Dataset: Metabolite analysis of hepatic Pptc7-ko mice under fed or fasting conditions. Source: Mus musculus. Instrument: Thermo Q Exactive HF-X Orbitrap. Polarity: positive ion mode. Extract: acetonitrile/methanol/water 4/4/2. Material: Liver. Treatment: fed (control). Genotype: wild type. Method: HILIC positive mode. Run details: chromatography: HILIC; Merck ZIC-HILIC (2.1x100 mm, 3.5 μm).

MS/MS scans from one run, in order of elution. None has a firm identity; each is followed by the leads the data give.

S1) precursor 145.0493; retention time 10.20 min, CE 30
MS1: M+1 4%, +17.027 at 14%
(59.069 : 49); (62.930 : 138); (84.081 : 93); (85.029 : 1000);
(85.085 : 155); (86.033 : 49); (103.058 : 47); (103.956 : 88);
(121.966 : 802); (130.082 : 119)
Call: The ion is C6H9O4+.

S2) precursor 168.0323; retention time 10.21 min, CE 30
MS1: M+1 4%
(58.066 : 97) <C3H8N+>; (59.037 : 65); (72.045 : 73) <C3H6NO+>; (84.045 : 29) <C4H6NO+>;
(86.061 : 205) <C4H8NO+>; (108.012 : 72) <C2H6NO2S+>; (126.022 : 61) <C2H8NO3S+>; (127.025 : 52);
(150.022 : 69) <C4H8NO3S+>; (168.032 : 1000) <C4H10NO4S+ (precursor)>
Call: Tentatively 2-(2-oxoethylamino)ethanesulfonic acid, O=CCNCCS(=O)(=O)O (C4H9NO4S, [M+H]+). (p = 0.54).
Structure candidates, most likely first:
  2-(2-oxoethylamino)ethanesulfonic acid, O=CCNCCS(=O)(=O)O as [M+H]+ 0.54
  2-(2,2-dihydroxyethylamino)ethanesulfonic acid, O=S(=O)(O)CCNCC(O)O as [M+H-H2O]+ 0.10
  N-Acetyltaurine, CC(=O)NCCS(=O)(=O)O as [M+H]+ 0.06
  not listed 0.30

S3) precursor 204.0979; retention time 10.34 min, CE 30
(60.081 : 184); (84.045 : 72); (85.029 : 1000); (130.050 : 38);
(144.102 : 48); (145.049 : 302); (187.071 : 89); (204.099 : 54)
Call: Fragments with one fitting formula: 145.049 C6H9O4+, 85.029 C4H5O2+, 84.045 C4H6NO+. Commonly read as 85.029 (the acylcarnitine marker), though other structures fit. The spectrum may be mixed.

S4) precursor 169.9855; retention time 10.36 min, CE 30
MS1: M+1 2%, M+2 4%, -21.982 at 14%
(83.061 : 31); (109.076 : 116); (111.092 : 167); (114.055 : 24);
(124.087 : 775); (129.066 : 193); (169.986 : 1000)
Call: No annotation.

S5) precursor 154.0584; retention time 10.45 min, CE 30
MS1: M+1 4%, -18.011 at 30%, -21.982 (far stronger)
(136.048 : 1000) <C4H7N3NaO+>; (154.059 : 56) <C4H9N3NaO2+ (precursor)>
Call: [M+Na]+ of C4H9N3O2, probably Creatine, CN(CC(=O)O)C(=N)N. Class: Carboxylic acids and derivatives. (p = 0.75).
Structure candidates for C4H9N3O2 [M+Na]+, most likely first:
  Creatine, CN(CC(=O)O)C(=N)N 0.75
  2-carbamimidamidopropanoic acid, CC(NC(=N)N)C(=O)O 0.06
  not listed 0.19

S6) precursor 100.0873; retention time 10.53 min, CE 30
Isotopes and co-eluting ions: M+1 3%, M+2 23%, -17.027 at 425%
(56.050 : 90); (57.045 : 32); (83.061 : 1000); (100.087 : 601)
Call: Neutral losses: NH3 to 83.061. Fragments with one fitting formula: 83.061 C4H7N2+.

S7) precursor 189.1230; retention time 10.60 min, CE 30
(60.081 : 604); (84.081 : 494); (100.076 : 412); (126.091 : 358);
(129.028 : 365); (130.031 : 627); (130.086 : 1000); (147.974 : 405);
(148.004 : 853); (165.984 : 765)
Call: Neutral losses: C5H7NO3 to 60.081. Fragments with one fitting formula: 130.086 C6H12NO2+, 126.091 C7H12NO+, 100.076 C5H10NO+, 84.081 C5H10N+. Commonly read as 84.081 (lysine or pipecolate immonium), though other structures fit. The spectrum may be mixed.

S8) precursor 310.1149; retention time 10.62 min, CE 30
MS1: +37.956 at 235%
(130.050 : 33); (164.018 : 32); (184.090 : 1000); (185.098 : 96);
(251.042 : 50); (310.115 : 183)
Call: Unassigned.

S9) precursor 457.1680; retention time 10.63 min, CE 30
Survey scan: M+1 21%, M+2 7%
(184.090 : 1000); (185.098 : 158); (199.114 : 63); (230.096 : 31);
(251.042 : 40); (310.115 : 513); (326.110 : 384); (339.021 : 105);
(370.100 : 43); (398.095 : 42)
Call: Not annotated.

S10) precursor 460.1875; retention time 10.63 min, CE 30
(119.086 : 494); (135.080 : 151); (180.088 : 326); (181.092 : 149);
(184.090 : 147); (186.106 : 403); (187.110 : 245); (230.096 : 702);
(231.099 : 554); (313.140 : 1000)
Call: Fragments with one fitting formula: 135.080 C9H11O+, 119.086 C9H11+.

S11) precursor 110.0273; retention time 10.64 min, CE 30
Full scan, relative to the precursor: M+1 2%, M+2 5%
(74.007 : 38); (92.017 : 1000) <C2H6NOS+>; (110.027 : 832) <C2H8NO2S+ (precursor)>
Call: Ion C2H8NO2S+, likely [M+H]+ of C2H7NO2S; structure open. (p = 0.72).
Structure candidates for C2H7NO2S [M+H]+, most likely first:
  Hypotaurine, NCCS(=O)O 0.44
  2-amino-1-sulfanylethane-1,1-diol, NCC(O)(O)S 0.05
  CC=S(N)(=O)O 0.04
  not listed 0.47

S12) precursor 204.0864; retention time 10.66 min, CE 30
(60.081 : 196) <C3H10N+>; (84.045 : 44) <C4H6NO+>; (85.029 : 1000) <C4H5O2+>; (98.060 : 63) <C5H8NO+>;
(126.055 : 238) <C6H8NO2+>; (138.055 : 846) <C7H8NO2+>; (144.065 : 283) <C6H10NO3+>; (145.049 : 263) <C6H9O4+>;
(168.065 : 129) <C8H10NO3+>; (186.076 : 67) <C8H12NO4+>
Call: Tentatively N-acetylglucosamine, CC(=O)NC1C(O)OC(CO)C(O)C1O (C8H15NO6, [M+H-H2O]+). Class: Organooxygen compounds. (p = 0.56) The spectrum may be mixed.
Structure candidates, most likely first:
  N-acetylglucosamine, CC(=O)NC1C(O)OC(CO)C(O)C1O as [M+H-H2O]+ 0.56
  N-Acetyl-glucopyranosylamine, CC(=O)NC1OC(CO)C(O)C(O)C1O as [M+H-H2O]+ 0.09
  CC1=NC2C(O1)OC(CO)C(O)C2O as [M+H]+ 0.03
  not listed 0.32

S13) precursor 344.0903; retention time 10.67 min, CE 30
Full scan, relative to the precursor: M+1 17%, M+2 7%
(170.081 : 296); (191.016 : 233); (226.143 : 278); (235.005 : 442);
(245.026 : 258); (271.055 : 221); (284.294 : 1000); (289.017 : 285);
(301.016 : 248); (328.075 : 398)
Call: Fragments with one fitting formula: 170.081 C8H12NO3+.

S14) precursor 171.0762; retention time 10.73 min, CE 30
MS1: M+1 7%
(84.045 : 330) <C4H6NO+>; (130.050 : 1000) <C5H8NO3+>
Call: The ion is C7H11N2O3+. (p = 0.99)

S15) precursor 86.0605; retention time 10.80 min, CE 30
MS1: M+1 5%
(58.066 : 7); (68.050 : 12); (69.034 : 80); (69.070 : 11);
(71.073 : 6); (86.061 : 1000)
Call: Neutral losses: NH3 to 69.034, H2O to 68.050.

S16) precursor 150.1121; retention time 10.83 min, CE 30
(61.011 : 174); (72.081 : 129) <C4H10N+>; (84.045 : 293) <C4H6NO+>; (86.049 : 105);
(88.076 : 47) <C4H10NO+>; (90.092 : 1000) <C4H12NO+>; (102.055 : 96) <C4H8NO2+>; (104.059 : 85);
(130.050 : 49); (132.054 : 145)
Call: Tentative composition C6H16NO3+. (p = 0.76) The spectrum may be mixed.

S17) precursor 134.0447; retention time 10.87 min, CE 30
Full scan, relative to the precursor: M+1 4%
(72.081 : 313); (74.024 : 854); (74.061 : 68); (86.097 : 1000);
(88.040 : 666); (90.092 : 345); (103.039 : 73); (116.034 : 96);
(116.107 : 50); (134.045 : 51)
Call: The ion is C4H8NO4+. A better scan would help confirm this.

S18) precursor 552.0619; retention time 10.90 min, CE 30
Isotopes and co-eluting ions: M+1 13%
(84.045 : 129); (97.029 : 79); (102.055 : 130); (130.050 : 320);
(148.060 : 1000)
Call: Formula candidates: C14H24N3O16P2+ (score 0.77, explains 100%); C22H18NO16+ (score 0.22, explains 100%). Top candidate: [M+H]+ of C14H23N3O16P2. If C14H24N3O16P2+: fragments: 148.060 C5H10NO4+, 130.050 C5H8NO3+, 102.055 C4H8NO2+, 97.029 C5H5O2+, 84.045 C4H6NO+.

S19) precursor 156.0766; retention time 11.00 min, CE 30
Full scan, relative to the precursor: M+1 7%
(95.061 : 54) <C5H7N2+>; (110.072 : 1000) <C5H8N3+>; (156.077 : 344) <C6H10N3O2+ (precursor)>
Call: [M+H]+ of C6H9N3O2; a weak lead is histidine, NC(Cc1c[nH]cn1)C(=O)O or something close to it. Class: Carboxylic acids and derivatives. (p = 0.56).
Structure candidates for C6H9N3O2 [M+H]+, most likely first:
  histidine, NC(Cc1c[nH]cn1)C(=O)O 0.47
  not listed 0.53

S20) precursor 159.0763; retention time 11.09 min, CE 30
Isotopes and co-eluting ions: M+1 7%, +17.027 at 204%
(70.066 : 821) <C4H8N+>; (113.071 : 1000) <C5H9N2O+>; (114.055 : 235) <C5H8NO2+>; (115.087 : 150) <C5H11N2O+>;
(116.071 : 56) <C5H10NO2+>; (142.050 : 33); (159.076 : 529) <C6H11N2O3+ (precursor)>
Call: Ion C6H11N2O3+, likely [M+H]+ of C6H10N2O3; structure open. Class: Carboxylic acids and derivatives. (p = 0.86).
Structure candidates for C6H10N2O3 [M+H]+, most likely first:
  NC(CCCN=C=O)C(=O)O (in silico) 0.09
  2-oxo-1,3-diazepane-4-carboxylic acid, O=C1NCCCC(C(=O)O)N1 0.07
  not listed 0.84

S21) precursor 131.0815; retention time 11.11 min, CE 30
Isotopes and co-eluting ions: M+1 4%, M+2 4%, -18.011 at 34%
(70.066 : 311) <C4H8N+>; (84.045 : 84) <C4H6NO+>; (85.042 : 43); (85.048 : 339);
(86.060 : 1000) <C4H8NO+>; (87.044 : 996) <C4H7O2+>; (96.045 : 64) <C5H6NO+>; (113.071 : 913) <C5H9N2O+>;
(131.081 : 958) <C5H11N2O2+ (precursor)>
Call: Ion C5H11N2O2+, likely [M+H]+ of C5H10N2O2; structure open. (p = 0.70)

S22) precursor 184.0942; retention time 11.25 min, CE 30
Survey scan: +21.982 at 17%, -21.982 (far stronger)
(125.021 : 1000) <C4H6NaO3+>; (166.047 : 56); (169.067 : 44); (184.095 : 275) <C7H15NNaO3+ (precursor)>
Call: Tentatively Carnitine, C[N+](C)(C)CC(O)CC(=O)O (C7H15NO3, [M+Na]+). (p = 0.50).
Structure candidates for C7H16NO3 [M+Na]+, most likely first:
  Carnitine, C[N+](C)(C)CC(O)CC(=O)O 0.50
  not listed 0.50

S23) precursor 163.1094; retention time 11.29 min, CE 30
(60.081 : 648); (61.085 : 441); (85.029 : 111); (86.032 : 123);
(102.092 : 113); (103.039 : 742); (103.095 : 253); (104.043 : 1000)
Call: Fragments with one fitting formula: 103.039 C4H7O3+, 102.092 C5H12NO+. The spectrum may be mixed.

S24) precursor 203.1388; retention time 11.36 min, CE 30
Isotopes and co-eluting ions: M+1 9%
(84.081 : 274) <C5H10N+>; (98.097 : 385) <C6H12N+>; (115.123 : 30) <C6H15N2+>; (126.091 : 71) <C7H12NO+>;
(130.086 : 210) <C6H12NO2+>; (143.118 : 520) <C7H15N2O+>; (161.128 : 296) <C7H17N2O2+>; (167.118 : 46) <C9H15N2O+>;
(172.097 : 44) <C8H14NO3+>; (203.139 : 1000) <C9H19N2O3+ (precursor)>
Call: [M+H]+ of C9H18N2O3, probably N2-acetyl,N6-methyllysine, CNCCCCC(NC(C)=O)C(=O)O. Class: Carboxylic acids and derivatives. (p = 0.75).
Structure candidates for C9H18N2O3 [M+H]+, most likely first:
  N2-acetyl,N6-methyllysine, CNCCCCC(NC(C)=O)C(=O)O 0.75
  not listed 0.25

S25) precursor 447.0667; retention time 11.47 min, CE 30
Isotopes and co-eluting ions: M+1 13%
(97.029 : 38); (112.051 : 1000) <C4H6N3O+>
Call: [M+H]+ of C11H20N4O11P2; probably Cdp-ethanolamine, NCCOP(=O)(O)OP(=O)(O)OCC1OC(n2ccc(N)nc2=O)C(O)C1O or a near isomer. Class: Pyrimidine nucleotides. (p = 0.82).
Structure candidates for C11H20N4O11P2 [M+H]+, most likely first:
  Cdp-ethanolamine, NCCOP(=O)(O)OP(=O)(O)OCC1OC(n2ccc(N)nc2=O)C(O)C1O 0.24
  not listed 0.76

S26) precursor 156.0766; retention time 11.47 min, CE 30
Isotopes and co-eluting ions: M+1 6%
(95.061 : 53) <C5H7N2+>; (110.072 : 1000) <C5H8N3+>; (156.077 : 347) <C6H10N3O2+ (precursor)>
Call: [M+H]+ of C6H9N3O2; a weak lead is histidine, NC(Cc1c[nH]cn1)C(=O)O or something close to it. Class: Carboxylic acids and derivatives. (p = 0.56).
Structure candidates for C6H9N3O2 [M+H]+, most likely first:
  histidine, NC(Cc1c[nH]cn1)C(=O)O 0.47
  not listed 0.53

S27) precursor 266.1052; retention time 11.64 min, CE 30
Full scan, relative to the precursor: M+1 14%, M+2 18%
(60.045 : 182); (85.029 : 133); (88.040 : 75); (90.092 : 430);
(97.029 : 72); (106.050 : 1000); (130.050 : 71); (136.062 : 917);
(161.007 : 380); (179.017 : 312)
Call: Fragments with one fitting formula: 136.062 C5H6N5+, 130.050 C5H8NO3+, 106.050 C3H8NO3+, 90.092 C4H12NO+, 88.040 C3H6NO2+, 85.029 C4H5O2+. Commonly read as 136.062 (protonated adenine), though other structures fit.

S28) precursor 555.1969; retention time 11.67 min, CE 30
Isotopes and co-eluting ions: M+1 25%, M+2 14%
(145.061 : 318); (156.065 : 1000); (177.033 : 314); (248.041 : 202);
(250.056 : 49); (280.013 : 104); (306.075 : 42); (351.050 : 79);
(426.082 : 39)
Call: Fragments with one fitting formula: 156.065 C7H10NO3+, 145.061 C5H9N2O3+.

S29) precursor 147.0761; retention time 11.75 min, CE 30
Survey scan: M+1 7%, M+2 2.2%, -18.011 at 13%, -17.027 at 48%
(51.958 : 74); (54.925 : 78); (64.928 : 136); (72.987 : 82);
(76.040 : 110) <C2H6NO2+>; (84.045 : 858) <C4H6NO+>; (99.974 : 84); (123.964 : 732);
(130.050 : 1000) <C5H8NO3+>; (147.076 : 115) <C5H11N2O3+ (precursor)>
Call: [M+H]+ of C5H10N2O3, probably Glutamine, NC(=O)CCC(N)C(=O)O. A better scan would help confirm this. (p = 0.83).
Structure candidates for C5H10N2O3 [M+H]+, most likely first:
  Glutamine, NC(=O)CCC(N)C(=O)O 0.83
  not listed 0.17

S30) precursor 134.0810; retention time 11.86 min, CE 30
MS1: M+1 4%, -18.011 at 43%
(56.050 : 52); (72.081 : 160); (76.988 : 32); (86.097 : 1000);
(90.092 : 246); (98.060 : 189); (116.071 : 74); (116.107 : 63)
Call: Ion C5H12NO3+, likely [M+H]+ of C5H11NO3; structure open.

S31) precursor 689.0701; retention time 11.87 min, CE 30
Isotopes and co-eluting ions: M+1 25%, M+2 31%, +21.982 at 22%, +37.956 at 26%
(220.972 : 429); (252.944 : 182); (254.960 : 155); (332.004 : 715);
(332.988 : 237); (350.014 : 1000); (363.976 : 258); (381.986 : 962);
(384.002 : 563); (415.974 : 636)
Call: Reads as inorganic or metal-containing ion. (p = 0.80)

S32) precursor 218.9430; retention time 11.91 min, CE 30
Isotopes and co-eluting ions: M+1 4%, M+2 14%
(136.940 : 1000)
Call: Probably not a sample metabolite as such: salt cluster ion, C2H6O6PNaK+. (p = 0.97)

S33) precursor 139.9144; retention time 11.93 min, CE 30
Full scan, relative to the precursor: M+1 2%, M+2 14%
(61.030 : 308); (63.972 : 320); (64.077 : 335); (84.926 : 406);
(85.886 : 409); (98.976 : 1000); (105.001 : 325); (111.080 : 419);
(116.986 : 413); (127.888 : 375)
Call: Reads as inorganic or metal-containing ion. (p = 0.65)

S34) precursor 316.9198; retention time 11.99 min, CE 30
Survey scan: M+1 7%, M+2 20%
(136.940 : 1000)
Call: Probably not a sample metabolite as such: salt cluster ion, C4H9O8PNaK2+. (p = 0.95)
